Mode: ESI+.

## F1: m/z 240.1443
60.081:100[C3H10N+ (loss of C6H12O6)] 139.039:57 111.044:47[C6H7O2+ (loss of C3H15NO4)] 181.050:23 135.044:19 93.034:14[C6H5O+ (loss of C3H17NO5)] 204.249:12 212.057:9 166.122:9
Best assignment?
Best ion formula, uncertain: C9H22NO6+. This ion alone may not settle the call. Observed at 1.6 min.

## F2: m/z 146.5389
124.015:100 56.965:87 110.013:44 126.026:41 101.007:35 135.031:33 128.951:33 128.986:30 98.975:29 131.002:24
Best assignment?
No formula scored well. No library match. Observed at 2.2 min.

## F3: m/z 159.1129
100.076:100[C5H10NO+ (loss of C2H5NO)] 99.092:33[C5H11N2+ (loss of C2H4O2)] 58.066:26[C3H8N+ (loss of C4H7NO2)] 117.102:20[C5H13N2O+ (loss of C2H2O)] 55.935:16 128.951:11 57.034:3 141.102:3 159.114:3[C7H15N2O2+ precursor] 146.962:3
Best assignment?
[M+H]+ of C7H14N2O2; best candidate, uncertain: N-(3-acetamidopropyl)acetamide, CC(=O)NCCCNC(C)=O. Class: Carboxylic acids and derivatives. Observed at 4.2 min.
Ranked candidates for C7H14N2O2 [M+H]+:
- 0.70 N-(3-acetamidopropyl)acetamide, CC(=O)NCCCNC(C)=O
- 0.30 not listed

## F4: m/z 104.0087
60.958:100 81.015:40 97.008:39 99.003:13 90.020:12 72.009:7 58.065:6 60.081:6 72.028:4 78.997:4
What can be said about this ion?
No formula scored well. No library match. Observed at 9.9 min.

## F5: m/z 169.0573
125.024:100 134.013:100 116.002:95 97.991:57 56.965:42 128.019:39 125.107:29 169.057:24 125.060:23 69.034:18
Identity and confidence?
Low-mass fragments fit 69.034 C4H5O+. No formula scored well. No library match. Observed at 13.0 min.

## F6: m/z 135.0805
107.086:100[C8H11+ (loss of CO)] 91.054:31[C7H7+ (loss of C2H4O)] 105.070:16[C8H9+ (loss of CH2O)] 135.081:12[C9H11O+ precursor] 71.029:10 119.061:9 109.065:8[C7H9O+ (loss of C2H2)] 79.054:7[C6H7+ (loss of C3H4O)]
What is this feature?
Ion C9H11O+, likely [M+H]+ of C9H10O; structure open. Class: Benzene and substituted derivatives. Observed at 13.8 min.
Ranked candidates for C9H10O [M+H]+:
- 0.15 3,4-Dimethylbenzaldehyde, Cc1ccc(C=O)cc1C
- 0.07 2,4-Dimethylbenzaldehyde, Cc1ccc(C=O)c(C)c1
- 0.04 3,5-Dimethylbenzaldehyde, Cc1cc(C)cc(C=O)c1
- 0.74 not listed

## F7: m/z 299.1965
254.139:100[C13H20NO4+ (loss of C2H7N)] 212.128:44[C11H18NO3+ (loss of C4H9NO)] 125.023:25[C6H5O3+ (loss of C9H22N2O)] 198.077:12[C9H12NO4+ (loss of C6H15N)] 195.101:10[C11H15O3+ (loss of C4H12N2O)] 127.039:7[C6H7O3+ (loss of C9H20N2O)] 166.123:4 155.058:3 151.112:3 156.066:3
What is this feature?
Best ion formula, uncertain: C15H27N2O4+. Observed at 15.3 min.

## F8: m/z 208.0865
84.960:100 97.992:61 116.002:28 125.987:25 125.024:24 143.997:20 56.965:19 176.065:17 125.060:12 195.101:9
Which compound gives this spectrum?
Reads as calcium adduct ion (CaC7H17N2ONa+). Observed at 15.4 min.

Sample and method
Species: Camellia sinensis
MS platform: Thermo Q-Exactive Focus
Preparation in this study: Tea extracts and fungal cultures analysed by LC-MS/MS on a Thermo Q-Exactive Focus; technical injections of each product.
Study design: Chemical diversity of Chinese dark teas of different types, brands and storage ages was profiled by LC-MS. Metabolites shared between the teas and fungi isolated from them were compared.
Sample: material: dark tea leaves
Study: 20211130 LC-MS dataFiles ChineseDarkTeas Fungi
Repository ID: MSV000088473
